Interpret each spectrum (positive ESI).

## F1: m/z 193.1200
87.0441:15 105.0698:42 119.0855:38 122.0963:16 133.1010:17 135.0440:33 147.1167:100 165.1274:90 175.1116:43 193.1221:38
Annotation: Ion formula probably C10H18NaO2+. The call may need more than this one scan. Retention 2.9 min.

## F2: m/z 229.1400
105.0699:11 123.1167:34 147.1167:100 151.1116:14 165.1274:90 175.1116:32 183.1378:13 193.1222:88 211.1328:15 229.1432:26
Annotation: No confident match or formula. Retention 2.9 min.

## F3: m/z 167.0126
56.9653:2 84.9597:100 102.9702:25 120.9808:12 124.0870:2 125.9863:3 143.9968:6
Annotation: Reads as calcium adduct ion (CaC5H7N2O2+). Retention 3.0 min.

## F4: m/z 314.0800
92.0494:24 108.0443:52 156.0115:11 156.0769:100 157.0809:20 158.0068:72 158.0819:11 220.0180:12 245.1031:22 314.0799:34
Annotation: Ranked ion formulas (unconfirmed): C12H16N3O5S+, score 0.41. Fragments with one fitting formula: 158.0819 C7H12NO3+, 92.0494 C6H6N+. Retention 2.6 min.

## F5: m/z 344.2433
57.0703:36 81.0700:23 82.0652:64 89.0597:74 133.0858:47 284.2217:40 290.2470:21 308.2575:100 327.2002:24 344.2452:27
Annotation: Ion formula probably C18H34NO5+. Retention 2.7 min.
Fragment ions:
m/z 57.0703 C4H9+
m/z 81.0700 C6H9+
m/z 82.0652 C5H8N+
m/z 284.2217 C16H30NO3+ loss of C2H4O2
m/z 344.2452 C18H34NO5+ precursor

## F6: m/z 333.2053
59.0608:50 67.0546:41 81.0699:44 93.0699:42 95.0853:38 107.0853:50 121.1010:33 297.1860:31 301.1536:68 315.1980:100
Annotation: The ion is C20H29O4+. Retention 3.1 min.
Fragment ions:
m/z 67.0546 C5H7+
m/z 81.0699 C6H9+
m/z 93.0699 C7H9+
m/z 95.0853 C7H11+
m/z 107.0853 C8H11+
m/z 121.1010 C9H13+
m/z 297.1860 C20H25O2+ loss of 2 H2O

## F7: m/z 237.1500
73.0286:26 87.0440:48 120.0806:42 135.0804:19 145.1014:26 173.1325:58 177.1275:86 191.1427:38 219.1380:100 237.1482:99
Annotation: Fragments with one fitting formula: 173.1325 C13H17+, 145.1014 C11H13+, 87.0440 C4H7O2+, 73.0286 C3H5O2+. Retention 2.6 min.

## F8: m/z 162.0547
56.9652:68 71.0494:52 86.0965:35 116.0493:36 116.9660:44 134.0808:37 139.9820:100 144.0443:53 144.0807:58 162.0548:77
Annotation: C9H8NO2+; most likely C9H7NO2 as [M+H]+. No structure assigned. Some main peaks are unassigned, so the spectrum may be mixed. Retention 2.4 min.

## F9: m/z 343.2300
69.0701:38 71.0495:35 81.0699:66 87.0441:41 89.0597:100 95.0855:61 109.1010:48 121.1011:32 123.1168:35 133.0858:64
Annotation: Fragments with one fitting formula: 123.1168 C9H15+, 121.1011 C9H13+, 109.1010 C8H13+, 95.0855 C7H11+, 89.0597 C4H9O2+, 87.0441 C4H7O2+, 81.0699 C6H9+, 71.0495 C4H7O+, 69.0701 C5H9+. Often a marker: 89.0597 (polyethylene glycol unit); isomers are possible. Retention 3.1 min.

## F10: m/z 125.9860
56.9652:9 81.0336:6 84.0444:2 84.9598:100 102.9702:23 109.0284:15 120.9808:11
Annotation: Reads as calcium adduct ion (CaC3H4NO2+). Retention 3.2 min.

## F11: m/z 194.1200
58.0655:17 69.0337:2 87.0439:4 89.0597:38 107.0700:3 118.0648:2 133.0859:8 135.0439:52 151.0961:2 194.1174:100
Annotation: C11H16NO2+; most likely C11H15NO2 as [M+H]+. No structure assigned. Retention 3.2 min.
Fragment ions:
m/z 58.0655 C3H8N+
m/z 69.0337 C4H5O+
m/z 87.0439 C4H7O2+
m/z 135.0439 C8H7O2+ loss of C3H9N
m/z 194.1174 C11H16NO2+ precursor
Structure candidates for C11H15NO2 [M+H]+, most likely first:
Butyl 4-aminobenzoate, CCCCOC(=O)c1ccc(N)cc1 0.20
pentyl pyridine-4-carboxylate, CCCCCOC(=O)c1ccncc1 0.04
not listed 0.76

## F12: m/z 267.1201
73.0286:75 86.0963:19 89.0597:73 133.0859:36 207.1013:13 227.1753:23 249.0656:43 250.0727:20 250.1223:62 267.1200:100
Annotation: Fragments with one fitting formula: 89.0597 C4H9O2+, 86.0963 C5H12N+, 73.0286 C3H5O2+. Often a marker: 89.0597 (polyethylene glycol unit), 86.0963 (leucine or isoleucine immonium); isomers are possible. Retention 2.5 min.

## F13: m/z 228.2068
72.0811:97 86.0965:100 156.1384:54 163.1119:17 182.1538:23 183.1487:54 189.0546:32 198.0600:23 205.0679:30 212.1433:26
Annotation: The ion is C12H26N3O+. This scan alone may not settle the call. Retention 2.5 min.
Fragment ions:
m/z 72.0811 C4H10N+
m/z 86.0965 C5H12N+
m/z 156.1384 C9H18NO+ loss of C3H8N2
m/z 182.1538 C11H20NO+ loss of CH6N2
m/z 183.1487 C10H19N2O+ loss of C2H7N

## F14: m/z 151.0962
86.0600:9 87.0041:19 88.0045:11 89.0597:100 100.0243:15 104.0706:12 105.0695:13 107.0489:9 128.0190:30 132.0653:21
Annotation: Tentatively Triethylene glycol, OCCOCCOCCO (C6H14O4, [M+H]+). Some main peaks are unassigned, so the spectrum may be mixed. Retention 3.2 min.

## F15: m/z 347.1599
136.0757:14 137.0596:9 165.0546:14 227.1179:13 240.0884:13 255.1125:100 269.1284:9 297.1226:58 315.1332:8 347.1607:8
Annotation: C18H23N2O5+; most likely C18H22N2O5 as [M+H]+. No structure assigned. Retention 2.6 min.
Fragment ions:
m/z 136.0757 C8H10NO+
m/z 137.0596 C8H9O2+
m/z 165.0546 C9H9O3+
m/z 227.1179 C14H15N2O+
m/z 240.0884 C14H12N2O2+•
m/z 255.1125 C15H15N2O2+ loss of C3H8O3
m/z 269.1284 C16H17N2O2+ loss of C2H6O3
m/z 297.1226 C17H17N2O3+ loss of CH6O2
m/z 315.1332 C17H19N2O4+ loss of CH4O
m/z 347.1607 C18H23N2O5+ precursor

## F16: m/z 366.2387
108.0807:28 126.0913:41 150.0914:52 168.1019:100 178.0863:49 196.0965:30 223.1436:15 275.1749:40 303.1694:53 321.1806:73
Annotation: Ranked ion formulas (unconfirmed): C19H32N3O4+, score 0.50. If right, neutral C19H31N3O4, [M+H]+. If C19H32N3O4+: fragments: 321.1806 C17H25N2O4+, 303.1694 C17H23N2O3+, 275.1749 C16H23N2O2+, 223.1436 C12H19N2O2+, 196.0965 C10H14NO3+, 178.0863 C10H12NO2+, 168.1019 C9H14NO2+, 150.0914 C9H12NO+, 126.0913 C7H12NO+, 108.0807 C7H10N+. Precursor loses C2H7N to 321.1806, C3H9NO2 to 275.1749. Retention 2.6 min.

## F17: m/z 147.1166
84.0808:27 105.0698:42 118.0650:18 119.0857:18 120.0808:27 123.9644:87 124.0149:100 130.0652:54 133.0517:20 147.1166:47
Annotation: Precursor loses C2H4 to 119.0857, C3H6 to 105.0698. Fragments with one fitting formula: 119.0857 C9H11+, 105.0698 C8H9+. Retention 2.9 min.

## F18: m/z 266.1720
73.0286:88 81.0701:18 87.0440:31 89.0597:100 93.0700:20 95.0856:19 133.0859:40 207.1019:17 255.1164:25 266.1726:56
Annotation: Fragments with one fitting formula: 95.0856 C7H11+, 89.0597 C4H9O2+, 87.0440 C4H7O2+, 81.0701 C6H9+, 73.0286 C3H5O2+. Often a marker: 89.0597 (polyethylene glycol unit); isomers are possible. Retention 3.0 min.

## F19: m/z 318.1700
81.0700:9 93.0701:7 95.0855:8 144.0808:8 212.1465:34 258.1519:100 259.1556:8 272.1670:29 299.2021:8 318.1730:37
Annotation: Ion formula probably C15H28NO4S+. Retention 3.2 min.
Fragment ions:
m/z 81.0700 C6H9+
m/z 93.0701 C7H9+
m/z 95.0855 C7H11+
m/z 144.0808 C10H10N+
m/z 212.1465 C12H22NS+
m/z 258.1519 C13H24NO2S+ loss of C2H4O2
m/z 272.1670 C14H26NO2S+ loss of CH2O2
m/z 318.1730 C15H28NO4S+ precursor

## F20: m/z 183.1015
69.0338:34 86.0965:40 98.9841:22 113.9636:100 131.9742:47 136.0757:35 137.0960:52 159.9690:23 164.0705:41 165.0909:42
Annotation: Precursor loses H2O to 165.0909, CH2O2 to 137.0960. Fragments with one fitting formula: 69.0338 C4H5O+. Retention 2.4 min.

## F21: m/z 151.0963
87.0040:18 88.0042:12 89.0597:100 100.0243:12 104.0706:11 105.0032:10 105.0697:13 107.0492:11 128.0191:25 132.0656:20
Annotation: Tentatively Triethylene glycol, OCCOCCOCCO (C6H14O4, [M+H]+). Some main peaks are unassigned, so the spectrum may be mixed. Retention 2.8 min.

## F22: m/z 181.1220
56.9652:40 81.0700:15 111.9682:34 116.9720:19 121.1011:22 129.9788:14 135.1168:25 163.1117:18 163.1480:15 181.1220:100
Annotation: The ion is C11H17O2+. Retention 3.2 min.

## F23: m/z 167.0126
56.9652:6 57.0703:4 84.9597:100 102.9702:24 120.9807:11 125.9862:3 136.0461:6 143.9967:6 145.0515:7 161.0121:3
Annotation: Reads as calcium adduct ion (CaC5H7N2O2+). Retention 2.6 min.

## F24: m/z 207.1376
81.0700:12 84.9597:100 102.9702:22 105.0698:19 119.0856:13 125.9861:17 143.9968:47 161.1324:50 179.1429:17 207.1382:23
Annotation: C13H19O2+; most likely C13H18O2 as [M+H]+. No structure assigned. Some main peaks are unassigned, so the spectrum may be mixed. Retention 3.2 min.

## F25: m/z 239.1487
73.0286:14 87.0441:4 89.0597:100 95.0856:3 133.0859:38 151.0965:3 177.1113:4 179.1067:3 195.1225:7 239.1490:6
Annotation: Likely pentaethylene glycol, OCCOCCOCCOCCOCCO (C10H22O6, [M+H]+). Retention 3.0 min.
Fragment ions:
m/z 73.0286 C3H5O2+
m/z 89.0597 C4H9O2+ from *CCOCCO
m/z 133.0859 C6H13O3+ from *CCOCCOCCO
m/z 177.1113 C8H17O4+ from *CCOCCOCCOCCO
m/z 195.1225 C8H19O5+ loss of C2H4O
m/z 239.1490 C10H23O6+ precursor
Structure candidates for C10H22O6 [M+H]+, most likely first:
pentaethylene glycol, OCCOCCOCCOCCOCCO 0.87
not listed 0.13

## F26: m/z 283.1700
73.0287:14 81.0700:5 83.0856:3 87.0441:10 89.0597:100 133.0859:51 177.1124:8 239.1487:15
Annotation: Fragments with one fitting formula: 89.0597 C4H9O2+, 87.0441 C4H7O2+, 73.0287 C3H5O2+. Often a marker: 89.0597 (polyethylene glycol unit); isomers are possible. Retention 2.7 min.

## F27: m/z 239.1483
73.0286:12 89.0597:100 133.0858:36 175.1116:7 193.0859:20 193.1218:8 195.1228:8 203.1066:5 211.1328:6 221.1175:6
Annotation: Tentatively pentaethylene glycol, OCCOCCOCCOCCOCCO or a related isomer (C10H22O6, [M+H]+). Retention 2.6 min.
Fragment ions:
m/z 73.0286 C3H5O2+
m/z 89.0597 C4H9O2+
m/z 133.0858 C6H13O3+
m/z 195.1228 C8H19O5+ loss of C2H4O
Structure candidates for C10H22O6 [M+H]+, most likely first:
pentaethylene glycol, OCCOCCOCCOCCOCCO 0.47
not listed 0.53

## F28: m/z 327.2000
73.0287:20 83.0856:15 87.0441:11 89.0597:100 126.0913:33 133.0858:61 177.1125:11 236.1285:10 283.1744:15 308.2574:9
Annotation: Tentatively heptaethylene glycol, OCCOCCOCCOCCOCCOCCOCCO (C14H30O8, [M+H]+). Retention 2.7 min.
Fragment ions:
m/z 73.0287 C3H5O2+
m/z 83.0856 C6H11+
m/z 87.0441 C4H7O2+
m/z 89.0597 C4H9O2+
m/z 133.0858 C6H13O3+
m/z 177.1125 C8H17O4+
m/z 283.1744 C12H27O7+ loss of C2H4O
Structure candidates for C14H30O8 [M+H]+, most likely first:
heptaethylene glycol, OCCOCCOCCOCCOCCOCCOCCO 0.68
not listed 0.32

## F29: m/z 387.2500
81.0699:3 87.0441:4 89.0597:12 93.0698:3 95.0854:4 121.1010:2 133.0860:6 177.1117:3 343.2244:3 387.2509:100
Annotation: Ion formula probably C22H36NaO4+. Retention 3.3 min.
Fragment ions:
m/z 81.0699 C6H9+
m/z 87.0441 C4H7O2+
m/z 93.0698 C7H9+
m/z 95.0854 C7H11+
m/z 121.1010 C9H13+
m/z 343.2244 C20H32NaO3+ loss of C2H4O
m/z 387.2509 C22H36NaO4+ precursor

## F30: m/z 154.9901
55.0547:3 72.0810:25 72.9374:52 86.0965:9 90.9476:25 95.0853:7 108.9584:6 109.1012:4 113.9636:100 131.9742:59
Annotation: Reads as inorganic or metal-containing ion. Retention 2.4 min.

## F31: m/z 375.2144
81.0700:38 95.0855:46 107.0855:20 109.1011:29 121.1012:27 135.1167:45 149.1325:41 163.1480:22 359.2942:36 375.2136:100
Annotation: C20H32NaO5+; most likely C20H32O5 as [M+Na]+. No structure assigned. This scan alone may not settle the call. Retention 3.2 min.
Fragment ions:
m/z 81.0700 C6H9+
m/z 95.0855 C7H11+
m/z 107.0855 C8H11+
m/z 109.1011 C8H13+
m/z 121.1012 C9H13+
m/z 135.1167 C10H15+
m/z 149.1325 C11H17+
m/z 163.1480 C12H19+
m/z 375.2136 C20H32NaO5+ precursor

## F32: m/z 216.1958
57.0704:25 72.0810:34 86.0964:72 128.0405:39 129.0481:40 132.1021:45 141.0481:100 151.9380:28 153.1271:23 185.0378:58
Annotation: Ion formula probably C12H26NO2+. Retention 2.9 min.
Fragment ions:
m/z 57.0704 C4H9+
m/z 72.0810 C4H10N+
m/z 86.0964 C5H12N+
m/z 132.1021 C6H14NO2+ loss of C6H12
m/z 153.1271 C10H17O+ loss of C2H9NO

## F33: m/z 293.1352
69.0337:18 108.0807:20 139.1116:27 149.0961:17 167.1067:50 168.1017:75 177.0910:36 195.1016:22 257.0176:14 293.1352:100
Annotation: Ion formula probably C14H22NaO5+. Another ion of the same compound would help confirm this. Retention 2.8 min.
Fragment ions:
m/z 69.0337 C4H5O+
m/z 139.1116 C9H15O+
m/z 149.0961 C10H13O+
m/z 167.1067 C10H15O2+
m/z 177.0910 C11H13O2+
m/z 195.1016 C11H15O3+ loss of C3H7NaO2
m/z 293.1352 C14H22NaO5+ precursor

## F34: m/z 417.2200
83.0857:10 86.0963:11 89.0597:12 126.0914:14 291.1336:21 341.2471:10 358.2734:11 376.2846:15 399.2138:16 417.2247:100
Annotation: Fragments with one fitting formula: 89.0597 C4H9O2+, 86.0963 C5H12N+, 83.0857 C6H11+. Often a marker: 89.0597 (polyethylene glycol unit), 86.0963 (leucine or isoleucine immonium); isomers are possible. Retention 2.7 min.

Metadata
Source given for the study: environmental samples
Instrument: Q Exactive
Preparation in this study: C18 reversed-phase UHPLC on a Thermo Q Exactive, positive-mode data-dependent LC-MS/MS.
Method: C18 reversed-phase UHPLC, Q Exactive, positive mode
Dataset: EMP 500 Metabolomics
Tags: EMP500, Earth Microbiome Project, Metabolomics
